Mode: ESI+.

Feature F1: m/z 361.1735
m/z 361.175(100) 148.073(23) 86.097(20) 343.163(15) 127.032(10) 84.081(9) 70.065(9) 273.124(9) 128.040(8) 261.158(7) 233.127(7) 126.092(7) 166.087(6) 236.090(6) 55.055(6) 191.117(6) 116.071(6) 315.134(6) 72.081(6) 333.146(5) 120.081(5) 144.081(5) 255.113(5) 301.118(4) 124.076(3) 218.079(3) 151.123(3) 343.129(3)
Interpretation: Precursor loses H2O to 343.163. Low-mass fragments fit 151.123 C9H15N2+, 144.081 C10H10N+, 126.092 C7H12NO+, 120.081 C8H10N+, 116.071 C5H10NO2+, 86.097 C5H12N+, 84.081 C5H10N+, 72.081 C4H10N+, 70.065 C4H8N+, 55.055 C4H7+. Often a marker: 120.081 (phenylalanine immonium), 86.097 (leucine or isoleucine immonium), 84.081 (lysine or pipecolate immonium); isomers are possible. Candidate ion formulas, none certain: C19H25N2O5+, score 0.24. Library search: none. RT 128 s.

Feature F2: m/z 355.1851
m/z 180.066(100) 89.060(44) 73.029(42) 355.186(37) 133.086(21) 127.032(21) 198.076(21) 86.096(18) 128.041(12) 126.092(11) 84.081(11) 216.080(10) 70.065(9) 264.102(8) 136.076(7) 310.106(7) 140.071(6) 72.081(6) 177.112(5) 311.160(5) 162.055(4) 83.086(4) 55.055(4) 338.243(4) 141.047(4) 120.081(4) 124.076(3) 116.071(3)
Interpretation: Tentative composition C17H27N2O6+. This scan alone may not settle the call. RT 128 s.
Annotated peaks: 55.055: C4H7+ | 70.065: C4H8N+ | 72.081: C4H10N+ | 73.029: C3H5O2+ | 83.086: C6H11+ | 84.081: C5H10N+ | 86.096: C5H12N+ | 89.060: C4H9O2+ | 126.092: C7H12NO+ | 133.086: C6H13O3+ | 136.076: C8H10NO+ | 140.071: C7H10NO2+ | 162.055: C9H8NO2+ (loss of C8H19NO4) | 177.112: C8H17O4+ (loss of C9H10N2O2) | 180.066: C9H10NO3+ (loss of C8H17NO3) | 198.076: C9H12NO4+ (loss of C8H15NO2) | 311.160: C15H23N2O5+ (loss of C2H4O) | 355.186: C17H27N2O6+ (precursor)
Ranked candidates for C17H26N2O6 [M+H]+: CC(C)CC1C(=O)N2CCCC2C2(O)OC(C(=O)O)(C(C)C)C(=O)N12, p=0.12 | O=C(O)CCC(CC(=O)C1CCC2CCCCNCC(=O)N21)C(=O)O, p=0.05 | NC1CCCCC2CCC(C(=O)CC(CCC(=O)O)C(=O)O)N2C1=O, p=0.03 | something else, p=0.80

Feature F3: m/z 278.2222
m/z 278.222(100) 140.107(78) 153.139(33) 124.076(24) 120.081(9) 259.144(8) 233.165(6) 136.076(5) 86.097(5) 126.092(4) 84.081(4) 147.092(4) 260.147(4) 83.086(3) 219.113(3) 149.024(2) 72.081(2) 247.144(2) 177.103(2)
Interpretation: Tentative composition C16H28N3O+. RT 128 s.
Annotated peaks: 83.086: C6H11+ (loss of C10H17N3O) | 84.081: C5H10N+ (loss of C11H18N2O) | 86.097: C5H12N+ (loss of C11H16N2O) | 120.081: C8H10N+ (loss of C8H18N2O) | 124.076: C7H10NO+ (loss of C9H18N2) | 126.092: C7H12NO+ (loss of C9H16N2) | 136.076: C8H10NO+ (loss of C8H18N2) | 140.107: C8H14NO+ (loss of C8H14N2) | 147.092: C9H11N2+ (loss of C7H17NO) | 153.139: C9H17N2+ (loss of C7H11NO) | 233.165: C14H21N2O+ (loss of C2H7N) | 278.222: C16H28N3O+ (precursor)

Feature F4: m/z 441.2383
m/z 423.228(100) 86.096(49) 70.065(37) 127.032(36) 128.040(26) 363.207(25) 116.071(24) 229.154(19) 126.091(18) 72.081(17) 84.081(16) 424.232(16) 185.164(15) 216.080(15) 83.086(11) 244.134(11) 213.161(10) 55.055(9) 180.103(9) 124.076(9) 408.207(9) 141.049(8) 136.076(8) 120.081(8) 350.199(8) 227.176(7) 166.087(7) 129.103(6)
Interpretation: Ion C25H33N2O5+, likely [M+H]+ of C25H32N2O5; structure open. RT 129 s.
Annotated peaks: 55.055: C4H7+ | 70.065: C4H8N+ | 72.081: C4H10N+ | 83.086: C6H11+ | 84.081: C5H10N+ | 86.096: C5H12N+ | 116.071: C5H10NO2+ | 120.081: C8H10N+ | 124.076: C7H10NO+ | 126.091: C7H12NO+ | 129.103: C6H13N2O+ | 136.076: C8H10NO+ | 166.087: C9H12NO2+ | 180.103: C10H14NO2+ | 185.164: C10H21N2O+ | 213.161: C11H21N2O2+ | 216.080: C16H10N+ | 227.176: C12H23N2O2+ | 229.154: C11H21N2O3+ | 244.134: C15H18NO2+ (loss of C10H15NO3) | 363.207: C23H27N2O2+ (loss of C2H6O3) | 423.228: C25H31N2O4+ (loss of H2O)
Ranked candidates for C25H32N2O5 [M+H]+: Ifetroban, CCCCCNC(=O)c1coc(C2C3CCC(O3)C2Cc2ccccc2CCC(=O)O)n1, p=0.32 | something else, p=0.68

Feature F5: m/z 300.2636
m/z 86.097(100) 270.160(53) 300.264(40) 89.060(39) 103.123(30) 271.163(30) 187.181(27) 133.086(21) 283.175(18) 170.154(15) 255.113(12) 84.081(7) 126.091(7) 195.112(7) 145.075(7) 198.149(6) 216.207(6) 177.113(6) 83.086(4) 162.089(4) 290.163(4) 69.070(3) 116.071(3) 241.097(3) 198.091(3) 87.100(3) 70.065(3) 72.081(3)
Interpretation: Low-mass fragments fit 103.123 C5H15N2+, 89.060 C4H9O2+, 86.097 C5H12N+, 84.081 C5H10N+. Often a marker: 89.060 (polyethylene glycol unit), 86.097 (leucine or isoleucine immonium); isomers are possible. No confident formula. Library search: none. RT 130 s.

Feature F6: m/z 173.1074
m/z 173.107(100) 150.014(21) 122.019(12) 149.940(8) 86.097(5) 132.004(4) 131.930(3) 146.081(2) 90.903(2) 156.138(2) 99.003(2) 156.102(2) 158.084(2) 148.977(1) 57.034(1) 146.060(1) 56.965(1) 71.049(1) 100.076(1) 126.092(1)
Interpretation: No confident formula. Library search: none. RT 131 s.

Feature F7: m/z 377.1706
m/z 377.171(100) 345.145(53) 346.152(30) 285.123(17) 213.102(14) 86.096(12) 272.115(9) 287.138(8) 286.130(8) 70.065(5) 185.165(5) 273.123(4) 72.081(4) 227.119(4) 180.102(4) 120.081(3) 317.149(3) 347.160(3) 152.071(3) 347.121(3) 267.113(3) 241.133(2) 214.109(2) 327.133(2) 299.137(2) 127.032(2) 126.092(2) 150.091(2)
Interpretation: Tentative composition C19H25N2O6+. RT 132 s.
Annotated peaks: 70.065: C4H8N+ | 72.081: C4H10N+ | 86.096: C5H12N+ | 120.081: C8H10N+ | 126.092: C7H12NO+ | 150.091: C9H12NO+ | 152.071: C8H10NO2+ | 180.102: C10H14NO2+ (loss of C9H11NO4) | 213.102: C13H13N2O+ (loss of C6H12O5) | 214.109: C10H16NO4+ (loss of C9H9NO2) | 227.119: C14H15N2O+ (loss of C5H10O5) | 241.133: C15H17N2O+ (loss of C4H8O5) | 267.113: C16H15N2O2+ (loss of C3H10O4) | 272.115: C15H16N2O3+• | 273.123: C15H17N2O3+ (loss of C4H8O3) | 285.123: C16H17N2O3+ (loss of C3H8O3) | 286.130: C16H18N2O3+• | 287.138: C16H19N2O3+ (loss of C3H6O3) | 299.137: C17H19N2O3+ (loss of C2H6O3) | 317.149: C17H21N2O4+ (loss of C2H4O2) | 327.133: C18H19N2O4+ (loss of CH6O2) | 345.145: C18H21N2O5+ (loss of CH4O) | 346.152: C18H22N2O5+• | 347.160: C18H23N2O5+ (loss of CH2O) | 377.171: C19H25N2O6+ (precursor)

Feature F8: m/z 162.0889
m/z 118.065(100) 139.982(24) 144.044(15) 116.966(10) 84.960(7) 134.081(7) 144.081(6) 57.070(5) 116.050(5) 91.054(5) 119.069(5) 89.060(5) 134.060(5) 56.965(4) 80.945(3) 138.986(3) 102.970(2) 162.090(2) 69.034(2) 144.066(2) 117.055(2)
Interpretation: Composition C8H13NNaO+; not identified further. Another ion of the same compound would help confirm this. RT 132 s.

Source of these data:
Source given for the study: environmental samples
Instrument: Q Exactive
Preparation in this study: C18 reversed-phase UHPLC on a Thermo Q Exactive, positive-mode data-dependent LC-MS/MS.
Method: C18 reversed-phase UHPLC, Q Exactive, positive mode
Project: EMP 500 Metabolomics
